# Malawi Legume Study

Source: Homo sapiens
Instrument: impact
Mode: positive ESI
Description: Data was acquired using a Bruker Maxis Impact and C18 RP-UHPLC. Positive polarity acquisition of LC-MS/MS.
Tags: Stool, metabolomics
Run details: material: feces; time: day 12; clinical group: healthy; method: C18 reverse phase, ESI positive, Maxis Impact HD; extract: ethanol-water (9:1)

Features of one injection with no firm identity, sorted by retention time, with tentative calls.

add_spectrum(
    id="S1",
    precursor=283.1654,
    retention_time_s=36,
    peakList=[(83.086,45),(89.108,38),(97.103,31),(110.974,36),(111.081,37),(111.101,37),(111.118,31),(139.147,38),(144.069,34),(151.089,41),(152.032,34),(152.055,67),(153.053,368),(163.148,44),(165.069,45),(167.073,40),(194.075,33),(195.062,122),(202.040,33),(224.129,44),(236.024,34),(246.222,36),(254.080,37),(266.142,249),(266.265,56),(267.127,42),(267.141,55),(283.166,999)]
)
Best ion formula, uncertain: C14H23N2O4+. A better scan would help confirm this.

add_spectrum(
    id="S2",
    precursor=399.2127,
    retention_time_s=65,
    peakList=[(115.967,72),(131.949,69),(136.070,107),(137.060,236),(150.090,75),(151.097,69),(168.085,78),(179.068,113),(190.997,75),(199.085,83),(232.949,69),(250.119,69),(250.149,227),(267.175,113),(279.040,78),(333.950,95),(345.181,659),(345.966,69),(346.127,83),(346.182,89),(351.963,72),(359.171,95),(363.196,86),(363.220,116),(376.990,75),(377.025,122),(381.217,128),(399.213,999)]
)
Precursor loses 3 H2O to 345.181. By mass alone: 151.097 C7H11N4+.

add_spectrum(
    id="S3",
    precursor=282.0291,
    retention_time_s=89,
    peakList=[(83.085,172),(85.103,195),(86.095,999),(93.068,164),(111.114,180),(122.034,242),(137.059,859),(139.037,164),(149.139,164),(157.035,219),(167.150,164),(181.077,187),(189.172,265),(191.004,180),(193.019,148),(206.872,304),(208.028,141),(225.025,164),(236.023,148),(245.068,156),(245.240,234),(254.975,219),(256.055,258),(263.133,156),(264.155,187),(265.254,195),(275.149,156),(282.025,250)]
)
Precursor loses CH2O2 to 236.023, C2H2O3 to 208.028.

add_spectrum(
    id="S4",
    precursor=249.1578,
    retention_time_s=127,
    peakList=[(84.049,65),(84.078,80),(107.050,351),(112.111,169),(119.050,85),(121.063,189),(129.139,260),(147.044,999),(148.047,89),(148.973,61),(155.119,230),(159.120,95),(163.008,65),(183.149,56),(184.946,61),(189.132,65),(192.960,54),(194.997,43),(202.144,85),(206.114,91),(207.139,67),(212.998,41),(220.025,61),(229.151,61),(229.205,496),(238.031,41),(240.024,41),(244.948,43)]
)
By mass alone: 129.139 C7H17N2+, 112.111 C7H14N+.

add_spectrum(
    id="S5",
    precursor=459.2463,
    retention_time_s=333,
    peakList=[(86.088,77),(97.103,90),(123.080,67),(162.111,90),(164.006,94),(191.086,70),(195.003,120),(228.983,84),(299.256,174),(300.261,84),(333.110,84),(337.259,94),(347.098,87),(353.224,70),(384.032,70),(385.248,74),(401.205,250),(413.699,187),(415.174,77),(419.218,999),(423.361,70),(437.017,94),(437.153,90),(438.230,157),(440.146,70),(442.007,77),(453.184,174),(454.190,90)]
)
By mass alone: 123.080 C8H11O+.

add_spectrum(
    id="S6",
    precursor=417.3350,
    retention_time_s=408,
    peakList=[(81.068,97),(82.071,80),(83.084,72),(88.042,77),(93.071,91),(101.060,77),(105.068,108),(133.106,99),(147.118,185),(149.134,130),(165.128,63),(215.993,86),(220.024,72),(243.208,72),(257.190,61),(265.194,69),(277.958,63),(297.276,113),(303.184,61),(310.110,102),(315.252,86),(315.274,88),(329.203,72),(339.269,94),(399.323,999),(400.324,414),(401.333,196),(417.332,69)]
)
The ion is C27H45O3+. A better scan would help confirm this.
